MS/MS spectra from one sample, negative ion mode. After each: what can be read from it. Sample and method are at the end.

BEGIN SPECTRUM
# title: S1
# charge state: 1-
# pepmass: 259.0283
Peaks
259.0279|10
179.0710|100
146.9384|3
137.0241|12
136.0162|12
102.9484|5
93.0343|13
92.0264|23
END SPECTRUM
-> [M-H]- of C10H12O6S, probably propyl 4-hydroxybenzoate sulfate, CCCOC(=O)c1ccc(OS(=O)(=O)O)cc1. Confidence 0.76. RT = 580 s Collision energy 35.
Candidates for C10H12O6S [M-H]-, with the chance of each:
propyl 4-hydroxybenzoate sulfate, CCCOC(=O)c1ccc(OS(=O)(=O)O)cc1, p=0.76
something else, p=0.24
Fragment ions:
92.0264 C6H4O-•
93.0343 C6H5O-
136.0162 C7H4O3-•
137.0241 C7H5O3-
179.0710 C10H11O3- (*Oc1ccc(C(=O)OCCC)cc1)
259.0279 precursor

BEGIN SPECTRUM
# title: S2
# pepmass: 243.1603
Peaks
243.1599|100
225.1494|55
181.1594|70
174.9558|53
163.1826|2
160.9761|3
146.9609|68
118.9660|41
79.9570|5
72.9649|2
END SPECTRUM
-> Likely Brassylic acid, O=C(O)CCCCCCCCCCCC(=O)O or a close isomer (C13H24O4, [M-H]-). RT = 581 s Collision energy 35.

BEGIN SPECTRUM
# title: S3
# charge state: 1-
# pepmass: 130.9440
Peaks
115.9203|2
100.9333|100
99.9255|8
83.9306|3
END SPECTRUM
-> Reads as inorganic or metal-containing ion. Confidence 0.80. RT = 582 s Collision energy 35.

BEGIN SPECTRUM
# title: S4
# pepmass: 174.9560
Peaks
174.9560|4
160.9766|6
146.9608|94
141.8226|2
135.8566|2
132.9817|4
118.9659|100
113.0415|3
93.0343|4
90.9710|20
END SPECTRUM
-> Reads as calcium adduct ion (CaC3H3O6-). Confidence 0.89. RT = 582 s Collision energy 35.

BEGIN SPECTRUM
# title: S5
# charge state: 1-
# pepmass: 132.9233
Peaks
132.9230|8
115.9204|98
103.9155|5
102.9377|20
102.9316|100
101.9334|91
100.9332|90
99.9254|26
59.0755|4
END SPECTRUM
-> Reads as inorganic or metal-containing ion. Confidence 0.80. RT = 582 s Collision energy 35.

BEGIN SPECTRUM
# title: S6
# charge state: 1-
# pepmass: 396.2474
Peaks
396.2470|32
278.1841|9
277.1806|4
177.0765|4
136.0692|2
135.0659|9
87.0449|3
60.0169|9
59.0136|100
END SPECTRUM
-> Tentatively CC(C)(C)c1cc(CCC(=O)OCC(CO)(CO)CO)cc(C(C)(C)C)c1O (C22H36O6, [M-H]-). The selected precursor is its M+1 isotope peak. Confidence 0.68. RT = 584 s Collision energy 35.

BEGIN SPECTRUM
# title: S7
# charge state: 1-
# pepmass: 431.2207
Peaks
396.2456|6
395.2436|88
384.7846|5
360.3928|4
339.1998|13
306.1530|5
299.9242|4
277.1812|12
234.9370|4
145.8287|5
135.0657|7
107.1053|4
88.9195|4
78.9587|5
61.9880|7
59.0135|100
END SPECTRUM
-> Tentatively CC(C)(C)c1cc(CCC(=O)OCC(CO)(CO)CO)cc(C(C)(C)C)c1O (C22H36O6, [M+Cl]-). Confidence 0.59. RT = 584 s Collision energy 35.
Candidates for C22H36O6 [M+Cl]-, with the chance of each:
CC(C)(C)c1cc(CCC(=O)OCC(CO)(CO)CO)cc(C(C)(C)C)c1O, p=0.59
CCCCc1cc(CCC(=O)OCC(CO)(CO)CO)cc(CCCC)c1O, p=0.06
something else, p=0.35
Fragment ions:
59.0135 C2H3O2-
78.9587 CClO2-
135.0657 C5H11O4-
277.1812 C17H25O3-
395.2436 C22H35O6- loss of HCl

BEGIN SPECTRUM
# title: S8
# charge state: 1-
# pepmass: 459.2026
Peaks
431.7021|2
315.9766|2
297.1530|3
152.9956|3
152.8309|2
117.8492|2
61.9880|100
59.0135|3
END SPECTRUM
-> Ion formula probably C25H31O8-. This scan alone may not settle the call. Much of the strong signal is not assigned to this ion. RT = 584 s Collision energy 35.

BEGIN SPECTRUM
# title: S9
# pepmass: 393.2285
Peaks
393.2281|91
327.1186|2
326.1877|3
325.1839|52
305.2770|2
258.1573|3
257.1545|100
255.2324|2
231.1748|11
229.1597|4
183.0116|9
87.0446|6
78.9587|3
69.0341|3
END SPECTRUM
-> C22H33O6-; most likely C22H34O6 as [M-H]-. No structure assigned. Confidence 0.76. RT = 584 s Collision energy 35.
Candidates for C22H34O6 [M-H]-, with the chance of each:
CC(C)(C)c1cc(C=CC(=O)OCC(CO)(CO)CO)cc(C(C)(C)C)c1O (in silico), p=0.20
something else, p=0.80
Fragment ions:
87.0446 C4H7O2-
229.1597 C16H21O-
231.1748 C16H23O-
257.1545 C17H21O2-
393.2281 precursor

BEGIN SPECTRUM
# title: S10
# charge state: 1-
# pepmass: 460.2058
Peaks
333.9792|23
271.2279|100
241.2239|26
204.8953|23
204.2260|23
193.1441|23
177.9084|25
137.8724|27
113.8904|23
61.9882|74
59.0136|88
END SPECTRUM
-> Ion formula probably C25H31O8-. The selected precursor is its M+1 isotope peak. RT = 586 s Collision energy 35.

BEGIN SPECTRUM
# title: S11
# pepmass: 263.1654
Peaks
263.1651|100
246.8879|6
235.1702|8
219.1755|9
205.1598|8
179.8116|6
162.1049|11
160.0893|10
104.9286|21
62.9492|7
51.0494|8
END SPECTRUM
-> C16H23O3-; most likely C16H24O3 as [M-H]-. No structure assigned. RT = 586 s Collision energy 35.

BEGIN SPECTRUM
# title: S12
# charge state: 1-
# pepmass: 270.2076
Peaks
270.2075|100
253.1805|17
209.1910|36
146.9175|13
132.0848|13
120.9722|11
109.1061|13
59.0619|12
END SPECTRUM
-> Ion formula probably C15H28NO3-. RT = 586 s Collision energy 35.

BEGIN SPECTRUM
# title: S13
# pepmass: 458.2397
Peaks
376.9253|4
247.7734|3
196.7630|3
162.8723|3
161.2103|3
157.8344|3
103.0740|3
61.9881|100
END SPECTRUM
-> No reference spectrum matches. Formula candidates: C22H36NO9-, score 0.62. RT = 586 s Collision energy 35.

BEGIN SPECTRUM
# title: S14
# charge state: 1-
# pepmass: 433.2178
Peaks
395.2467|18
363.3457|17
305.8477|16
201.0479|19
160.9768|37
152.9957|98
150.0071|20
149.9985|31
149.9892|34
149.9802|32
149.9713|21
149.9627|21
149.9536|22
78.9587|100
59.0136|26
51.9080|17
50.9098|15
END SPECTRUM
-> Ion formula probably C22H36ClO6-. The selected precursor is its M+2 isotope peak. RT = 586 s Collision energy 35.

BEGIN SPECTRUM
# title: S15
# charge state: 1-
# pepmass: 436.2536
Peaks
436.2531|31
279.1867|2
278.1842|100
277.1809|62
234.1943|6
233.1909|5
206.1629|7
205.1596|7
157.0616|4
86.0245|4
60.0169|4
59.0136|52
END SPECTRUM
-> C23H35N2O6-; most likely C23H36N2O6 as [M-H]-. No structure assigned. The selected precursor is its M+1 isotope peak. Confidence 0.90. RT = 587 s Collision energy 35.

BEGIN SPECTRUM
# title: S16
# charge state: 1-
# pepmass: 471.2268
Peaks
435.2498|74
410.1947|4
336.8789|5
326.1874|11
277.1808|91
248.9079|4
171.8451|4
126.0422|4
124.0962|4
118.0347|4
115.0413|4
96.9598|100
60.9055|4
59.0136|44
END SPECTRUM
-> C23H36ClN2O6-; most likely C23H36N2O6 as [M+Cl]-. No structure assigned. Confidence 0.92. RT = 588 s Collision energy 35.
Candidates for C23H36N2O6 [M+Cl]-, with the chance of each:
CC(C)(C)c1cc(CCC(=O)OCCNC(=O)C(=O)NCCO)cc(C(C)(C)C)c1O (in silico), p=0.21
something else, p=0.79
Fragment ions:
59.0136 C2H3O2-
277.1808 C17H25O3-
326.1874 C21H26O3-•
435.2498 C23H35N2O6- loss of HCl

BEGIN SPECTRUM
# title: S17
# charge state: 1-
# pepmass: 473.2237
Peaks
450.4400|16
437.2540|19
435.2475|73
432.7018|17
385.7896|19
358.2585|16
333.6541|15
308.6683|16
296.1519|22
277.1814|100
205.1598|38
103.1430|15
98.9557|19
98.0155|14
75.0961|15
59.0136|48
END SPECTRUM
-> Ion formula probably C23H36ClN2O6-. The selected precursor is its M+2 isotope peak. RT = 589 s Collision energy 35.

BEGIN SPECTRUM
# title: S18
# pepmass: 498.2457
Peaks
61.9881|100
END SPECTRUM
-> Ion formula probably C26H35F3NO5-. This ion alone may not settle the call. Confidence 0.72. RT = 590 s Collision energy 35.

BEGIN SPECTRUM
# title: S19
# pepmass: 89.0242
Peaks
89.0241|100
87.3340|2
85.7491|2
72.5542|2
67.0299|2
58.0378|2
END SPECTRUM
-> Ion formula C3H5O3-; adduct and structure open. This scan alone may not settle the call. RT = 591 s Collision energy 35.

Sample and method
Species: Homo sapiens
Acquired on: Thermo Fusion Tribrid Orbitrap
Preparation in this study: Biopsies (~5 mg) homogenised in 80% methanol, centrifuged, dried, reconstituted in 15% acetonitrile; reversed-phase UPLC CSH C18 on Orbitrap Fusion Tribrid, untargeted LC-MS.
Clinical group: non-IBD control
Material: colon biopsy
Treatment: none (non-IBD control)
Sample: factor: Control; chromatography: Reversed phase; ACQUITY UPLC CSH C18 (100 x 1 mm, 1.7 um)
Study: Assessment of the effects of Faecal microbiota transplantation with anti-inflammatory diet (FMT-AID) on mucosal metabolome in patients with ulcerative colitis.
